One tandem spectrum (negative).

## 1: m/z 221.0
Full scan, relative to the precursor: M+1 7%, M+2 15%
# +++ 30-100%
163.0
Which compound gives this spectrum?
Ion formula probably C8H5Cl2O3-. The selected precursor is its M+2 isotope peak. RT = 2796 s Energy setting: 35.

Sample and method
Listed for the study as a whole: Jatropha curcas, blank sample
Mass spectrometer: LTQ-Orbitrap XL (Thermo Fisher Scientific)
Sample: organism: Jatropha curcas; dev stage: stage 1 (female flower-buds); tissue: fruit; isolate: KDRI2022_SE15_JC0001
Data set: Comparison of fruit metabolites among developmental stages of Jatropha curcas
